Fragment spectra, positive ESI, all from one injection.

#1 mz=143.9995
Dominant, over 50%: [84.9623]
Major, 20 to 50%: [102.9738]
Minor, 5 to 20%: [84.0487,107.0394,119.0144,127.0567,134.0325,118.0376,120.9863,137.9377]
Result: Reads as inorganic or metal-containing ion. A better scan would help confirm this. (p = 0.73). Retention 0.3 min.

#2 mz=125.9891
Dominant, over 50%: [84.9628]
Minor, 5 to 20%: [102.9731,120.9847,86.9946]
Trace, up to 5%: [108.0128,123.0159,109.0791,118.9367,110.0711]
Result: Reads as inorganic or metal-containing ion. (p = 0.80). Retention 0.3 min.

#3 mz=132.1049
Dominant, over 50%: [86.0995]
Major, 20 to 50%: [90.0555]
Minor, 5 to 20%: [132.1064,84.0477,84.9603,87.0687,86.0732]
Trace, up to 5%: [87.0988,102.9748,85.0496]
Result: Neutral losses: CH2O2 to 86.0995. Formula: undetermined. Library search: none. Retention 0.4 min.

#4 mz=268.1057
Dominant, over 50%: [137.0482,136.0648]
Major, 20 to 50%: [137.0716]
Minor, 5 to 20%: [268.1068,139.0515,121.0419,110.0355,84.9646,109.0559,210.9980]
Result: [M+H]+ of C10H13N5O4; a weak lead is Adenosine, Nc1ncnc2c1ncn2C1OC(CO)C(O)C1O or something close to it. Retention 0.4 min.

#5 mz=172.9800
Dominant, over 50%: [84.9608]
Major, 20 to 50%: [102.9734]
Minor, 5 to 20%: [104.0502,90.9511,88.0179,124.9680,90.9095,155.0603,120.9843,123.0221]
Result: Formula: undetermined. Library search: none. Retention 0.5 min.

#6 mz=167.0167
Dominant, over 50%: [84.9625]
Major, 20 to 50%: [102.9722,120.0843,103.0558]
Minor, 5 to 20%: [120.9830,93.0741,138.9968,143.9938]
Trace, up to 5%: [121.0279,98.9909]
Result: Reads as inorganic or metal-containing ion. A better scan would help confirm this. (p = 0.70). Retention 1.3 min.

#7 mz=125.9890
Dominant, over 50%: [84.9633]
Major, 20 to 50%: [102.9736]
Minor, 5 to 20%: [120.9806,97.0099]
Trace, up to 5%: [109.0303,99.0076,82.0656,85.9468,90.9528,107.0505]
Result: Reads as inorganic or metal-containing ion. (p = 0.80). Retention 1.4 min.

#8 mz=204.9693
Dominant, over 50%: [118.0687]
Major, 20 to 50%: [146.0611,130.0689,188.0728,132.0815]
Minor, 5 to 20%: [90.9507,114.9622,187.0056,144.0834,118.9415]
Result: Formula: undetermined. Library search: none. Retention 1.6 min.

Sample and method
Sample origin: Mus musculus
Acquired on: maXis
Material: ear tissue
Study: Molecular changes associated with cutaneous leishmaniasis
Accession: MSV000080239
